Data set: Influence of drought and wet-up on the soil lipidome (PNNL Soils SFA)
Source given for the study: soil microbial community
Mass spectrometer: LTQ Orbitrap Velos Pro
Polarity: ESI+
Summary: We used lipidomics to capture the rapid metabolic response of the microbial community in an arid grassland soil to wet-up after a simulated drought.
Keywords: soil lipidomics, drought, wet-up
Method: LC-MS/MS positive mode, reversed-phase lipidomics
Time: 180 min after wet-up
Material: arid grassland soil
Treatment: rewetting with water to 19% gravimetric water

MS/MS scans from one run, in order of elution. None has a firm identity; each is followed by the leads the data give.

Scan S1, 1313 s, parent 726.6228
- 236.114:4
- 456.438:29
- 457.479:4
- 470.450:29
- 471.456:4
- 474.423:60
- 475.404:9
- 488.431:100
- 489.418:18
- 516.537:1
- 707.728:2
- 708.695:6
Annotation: The ion is C43H84NO7+. This scan alone may not settle the call.

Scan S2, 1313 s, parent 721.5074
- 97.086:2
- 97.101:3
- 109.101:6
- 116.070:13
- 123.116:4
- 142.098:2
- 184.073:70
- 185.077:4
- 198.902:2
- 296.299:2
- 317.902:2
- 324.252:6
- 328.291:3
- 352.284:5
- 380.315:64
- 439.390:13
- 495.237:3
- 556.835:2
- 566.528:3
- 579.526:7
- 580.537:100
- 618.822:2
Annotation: Fragments with one fitting formula: 116.070 C5H10NO2+, 109.101 C8H13+.

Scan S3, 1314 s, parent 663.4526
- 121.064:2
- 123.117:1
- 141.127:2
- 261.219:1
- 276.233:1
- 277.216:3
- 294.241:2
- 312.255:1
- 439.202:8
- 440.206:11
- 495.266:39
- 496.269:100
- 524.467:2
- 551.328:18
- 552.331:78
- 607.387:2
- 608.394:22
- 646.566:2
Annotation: The ion is C42H64O4P+.

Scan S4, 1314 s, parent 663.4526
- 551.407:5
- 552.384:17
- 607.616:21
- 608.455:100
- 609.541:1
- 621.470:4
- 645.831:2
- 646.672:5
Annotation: The ion is C42H64O4P+. This scan alone may not settle the call. Much of the strong signal is not assigned to this ion.

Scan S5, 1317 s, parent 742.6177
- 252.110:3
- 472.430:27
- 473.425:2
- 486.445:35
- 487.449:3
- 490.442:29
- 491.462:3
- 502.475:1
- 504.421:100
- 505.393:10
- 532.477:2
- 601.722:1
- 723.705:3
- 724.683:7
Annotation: The ion is C43H84NO8+. This scan alone may not settle the call.

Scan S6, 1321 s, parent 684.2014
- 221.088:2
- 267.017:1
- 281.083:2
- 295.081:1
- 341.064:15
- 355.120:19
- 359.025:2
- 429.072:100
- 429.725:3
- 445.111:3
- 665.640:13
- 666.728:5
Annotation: Reads as siloxane background ion. This scan alone may not settle the call. Confidence 0.93.

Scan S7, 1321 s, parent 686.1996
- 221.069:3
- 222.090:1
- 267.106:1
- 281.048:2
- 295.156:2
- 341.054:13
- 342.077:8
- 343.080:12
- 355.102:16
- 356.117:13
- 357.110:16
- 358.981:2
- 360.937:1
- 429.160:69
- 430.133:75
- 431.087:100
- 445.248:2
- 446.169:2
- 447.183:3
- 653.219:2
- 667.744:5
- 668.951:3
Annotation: Reads as siloxane background ion. This scan alone may not settle the call. Confidence 0.93.

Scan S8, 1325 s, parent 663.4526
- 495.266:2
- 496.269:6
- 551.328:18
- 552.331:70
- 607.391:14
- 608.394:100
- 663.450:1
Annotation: C42H64O4P+; most likely C42H63O4P as [M+H]+. No structure assigned.

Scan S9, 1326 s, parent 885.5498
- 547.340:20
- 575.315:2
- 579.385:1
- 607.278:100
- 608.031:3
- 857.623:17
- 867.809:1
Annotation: [M+H]+ of C55H72N4O6; a weak lead is Pheophytin-b, C=Cc1c(C)c2cc3nc(c4c5[nH]c(cc6nc(cc1[nH]2)C(C=O)=C6CC)c(C)c5C(=O)C4C(=O)OC)C(CCC(=O)OCC=C(C)CCCC(C)CCCC(C)CCCC(C)C)C3C or something close to it. Likely class: Tetrapyrroles and derivatives. This scan alone may not settle the call. Confidence 0.61.
Peak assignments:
607.278 C37H39N2O6+
Structure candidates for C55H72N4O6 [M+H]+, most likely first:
0.61 Pheophytin-b, C=Cc1c(C)c2cc3nc(c4c5[nH]c(cc6nc(cc1[nH]2)C(C=O)=C6CC)c(C)c5C(=O)C4C(=O)OC)C(CCC(=O)OCC=C(C)CCCC(C)CCCC(C)CCCC(C)C)C3C
0.39 none of these

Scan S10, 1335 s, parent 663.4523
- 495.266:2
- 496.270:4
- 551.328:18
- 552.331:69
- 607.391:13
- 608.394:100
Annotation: C42H64O4P+; most likely C42H63O4P as [M+H]+. No structure assigned.

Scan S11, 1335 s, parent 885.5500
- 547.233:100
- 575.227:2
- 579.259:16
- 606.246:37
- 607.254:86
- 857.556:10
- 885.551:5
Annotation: [M+H]+ of C55H72N4O6; a weak lead is Pheophytin-b, C=Cc1c(C)c2cc3nc(c4c5[nH]c(cc6nc(cc1[nH]2)C(C=O)=C6CC)c(C)c5C(=O)C4C(=O)OC)C(CCC(=O)OCC=C(C)CCCC(C)CCCC(C)CCCC(C)C)C3C or something close to it. Confidence 0.67.
Peak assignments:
547.233 C33H31N4O4+
579.259 C34H35N4O5+
606.246 C35H34N4O6+•
607.254 C35H35N4O6+
857.556 C54H73N4O5+ loss of CO
885.551 precursor
Structure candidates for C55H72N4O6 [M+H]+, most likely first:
0.67 Pheophytin-b, C=Cc1c(C)c2cc3nc(c4c5[nH]c(cc6nc(cc1[nH]2)C(C=O)=C6CC)c(C)c5C(=O)C4C(=O)OC)C(CCC(=O)OCC=C(C)CCCC(C)CCCC(C)CCCC(C)C)C3C
0.33 none of these

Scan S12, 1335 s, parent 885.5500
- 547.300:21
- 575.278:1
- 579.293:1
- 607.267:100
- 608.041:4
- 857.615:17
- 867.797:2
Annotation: [M+H]+ of C55H72N4O6; a weak lead is Pheophytin-b, C=Cc1c(C)c2cc3nc(c4c5[nH]c(cc6nc(cc1[nH]2)C(C=O)=C6CC)c(C)c5C(=O)C4C(=O)OC)C(CCC(=O)OCC=C(C)CCCC(C)CCCC(C)CCCC(C)C)C3C or something close to it. Likely class: Tetrapyrroles and derivatives. This scan alone may not settle the call. Confidence 0.61.
Peak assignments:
607.267 C36H37N3O6+•
Structure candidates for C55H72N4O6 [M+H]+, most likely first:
0.61 Pheophytin-b, C=Cc1c(C)c2cc3nc(c4c5[nH]c(cc6nc(cc1[nH]2)C(C=O)=C6CC)c(C)c5C(=O)C4C(=O)OC)C(CCC(=O)OCC=C(C)CCCC(C)CCCC(C)CCCC(C)C)C3C
0.39 none of these

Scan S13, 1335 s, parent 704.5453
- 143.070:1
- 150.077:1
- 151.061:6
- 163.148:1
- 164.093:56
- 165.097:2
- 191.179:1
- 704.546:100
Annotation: Fragments with one fitting formula: 164.093 C7H10N5+, 151.061 C6H7N4O+.

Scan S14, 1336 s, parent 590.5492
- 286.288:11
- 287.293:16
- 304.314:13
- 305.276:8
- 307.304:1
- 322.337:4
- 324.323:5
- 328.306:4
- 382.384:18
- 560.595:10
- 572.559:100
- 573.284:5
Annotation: The ion is C38H72NO3+. This scan alone may not settle the call. Much of the strong signal is not assigned to this ion.

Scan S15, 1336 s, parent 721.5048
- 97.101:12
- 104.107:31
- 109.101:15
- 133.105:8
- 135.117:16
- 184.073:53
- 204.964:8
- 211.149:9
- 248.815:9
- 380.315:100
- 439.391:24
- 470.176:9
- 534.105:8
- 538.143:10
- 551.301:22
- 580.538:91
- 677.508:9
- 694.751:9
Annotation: Fragments with one fitting formula: 135.117 C10H15+, 109.101 C8H13+, 104.107 C5H14NO+, 97.101 C7H13+.

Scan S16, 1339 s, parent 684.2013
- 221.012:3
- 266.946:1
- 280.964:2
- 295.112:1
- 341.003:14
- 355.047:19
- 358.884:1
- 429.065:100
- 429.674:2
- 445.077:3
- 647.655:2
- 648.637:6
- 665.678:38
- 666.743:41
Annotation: Reads as siloxane background ion. This scan alone may not settle the call. Confidence 0.93.

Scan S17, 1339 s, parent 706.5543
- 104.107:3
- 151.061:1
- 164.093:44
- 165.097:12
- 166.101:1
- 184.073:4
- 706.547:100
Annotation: Fragments with one fitting formula: 164.093 C7H10N5+, 104.107 C5H14NO+.

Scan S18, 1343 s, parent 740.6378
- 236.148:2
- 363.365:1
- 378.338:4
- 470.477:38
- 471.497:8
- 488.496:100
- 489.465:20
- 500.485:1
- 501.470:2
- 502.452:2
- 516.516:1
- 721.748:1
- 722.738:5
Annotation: The ion is C44H86NO7+. This scan alone may not settle the call.

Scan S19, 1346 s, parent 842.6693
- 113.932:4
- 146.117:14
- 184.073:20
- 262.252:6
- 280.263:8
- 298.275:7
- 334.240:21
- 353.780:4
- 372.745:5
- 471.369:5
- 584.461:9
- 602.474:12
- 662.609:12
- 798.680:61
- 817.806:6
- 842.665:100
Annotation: Losses from the precursor: CO2 to 798.680, C6H12O6 to 662.609. Fragments with one fitting formula: 146.117 C7H16NO2+.

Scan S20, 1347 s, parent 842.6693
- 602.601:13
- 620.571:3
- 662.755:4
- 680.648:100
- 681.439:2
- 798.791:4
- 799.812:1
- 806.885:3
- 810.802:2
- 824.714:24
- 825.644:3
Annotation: Ion formula probably C48H92NO10+. This scan alone may not settle the call.

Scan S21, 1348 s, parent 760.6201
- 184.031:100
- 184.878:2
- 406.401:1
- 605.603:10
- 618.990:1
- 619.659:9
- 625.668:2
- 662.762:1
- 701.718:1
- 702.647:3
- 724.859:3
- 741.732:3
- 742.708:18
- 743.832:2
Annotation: Ion formula probably C43H87NO7P+. This scan alone may not settle the call. Confidence 0.74.

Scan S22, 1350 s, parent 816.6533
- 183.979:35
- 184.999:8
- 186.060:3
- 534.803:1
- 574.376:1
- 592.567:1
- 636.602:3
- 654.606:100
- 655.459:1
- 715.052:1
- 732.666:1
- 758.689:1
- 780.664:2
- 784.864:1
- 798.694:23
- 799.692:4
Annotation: Ion formula probably C46H90NO10+. This scan alone may not settle the call.
